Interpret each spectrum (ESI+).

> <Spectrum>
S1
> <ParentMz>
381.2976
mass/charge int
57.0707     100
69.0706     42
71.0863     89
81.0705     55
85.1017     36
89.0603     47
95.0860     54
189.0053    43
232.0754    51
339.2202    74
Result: Low-mass fragments fit 95.0860 C7H11+, 89.0603 C4H9O2+, 85.1017 C6H13+, 81.0705 C6H9+, 71.0863 C5H11+, 69.0706 C5H9+, 57.0707 C4H9+. Eluted at 2881 s.

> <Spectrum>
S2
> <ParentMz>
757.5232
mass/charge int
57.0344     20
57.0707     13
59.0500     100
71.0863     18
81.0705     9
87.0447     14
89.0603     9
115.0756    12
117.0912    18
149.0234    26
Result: Low-mass fragments fit 117.0912 C6H13O2+, 115.0756 C6H11O2+, 89.0603 C4H9O2+, 87.0447 C4H7O2+, 81.0705 C6H9+, 71.0863 C5H11+, 59.0500 C3H7O+, 57.0707 C4H9+. Eluted at 2876 s.

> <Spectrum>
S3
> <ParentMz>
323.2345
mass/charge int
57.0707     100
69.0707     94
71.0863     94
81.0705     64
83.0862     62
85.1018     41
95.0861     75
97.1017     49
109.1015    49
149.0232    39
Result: Low-mass fragments fit 109.1015 C8H13+, 97.1017 C7H13+, 95.0861 C7H11+, 85.1018 C6H13+, 83.0862 C6H11+, 81.0705 C6H9+, 71.0863 C5H11+, 69.0707 C5H9+. Eluted at 2876 s.

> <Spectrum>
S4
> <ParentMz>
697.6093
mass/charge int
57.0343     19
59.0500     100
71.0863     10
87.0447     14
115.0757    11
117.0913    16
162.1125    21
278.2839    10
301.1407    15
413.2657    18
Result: Low-mass fragments fit 117.0913 C6H13O2+, 115.0757 C6H11O2+, 87.0447 C4H7O2+, 71.0863 C5H11+, 59.0500 C3H7O+, 57.0343 C3H5O+. Eluted at 2881 s.

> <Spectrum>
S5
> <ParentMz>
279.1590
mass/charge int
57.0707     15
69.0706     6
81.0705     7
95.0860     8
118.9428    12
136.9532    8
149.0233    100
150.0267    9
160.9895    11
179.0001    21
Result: Low-mass fragments fit 95.0860 C7H11+, 81.0705 C6H9+, 69.0706 C5H9+, 57.0707 C4H9+. Eluted at 2881 s.

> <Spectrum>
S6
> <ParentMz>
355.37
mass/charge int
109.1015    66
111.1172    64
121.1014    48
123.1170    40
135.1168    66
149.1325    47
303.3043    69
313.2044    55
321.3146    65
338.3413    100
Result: Low-mass fragments fit 149.1325 C11H17+, 135.1168 C10H15+, 123.1170 C9H15+, 121.1014 C9H13+, 111.1172 C8H15+, 109.1015 C8H13+. Eluted at 2877 s.

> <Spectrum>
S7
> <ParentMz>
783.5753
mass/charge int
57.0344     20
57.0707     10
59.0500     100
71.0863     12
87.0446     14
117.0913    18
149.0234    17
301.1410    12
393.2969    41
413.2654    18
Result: Low-mass fragments fit 117.0913 C6H13O2+, 87.0446 C4H7O2+, 71.0863 C5H11+, 59.0500 C3H7O+, 57.0707 C4H9+. Eluted at 2876 s.

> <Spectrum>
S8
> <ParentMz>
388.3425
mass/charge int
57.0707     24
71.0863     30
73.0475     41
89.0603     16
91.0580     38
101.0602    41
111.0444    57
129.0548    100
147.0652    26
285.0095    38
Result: Low-mass fragments fit 129.0548 C6H9O3+, 111.0444 C6H7O2+, 101.0602 C5H9O2+, 89.0603 C4H9O2+, 71.0863 C5H11+. Eluted at 2877 s.

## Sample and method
Source: Theonella swinhoei
Instrument: Q Exactive
Preparation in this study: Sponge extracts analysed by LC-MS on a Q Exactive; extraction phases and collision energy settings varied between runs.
Title: Theonella swinhoei (white chemotype)
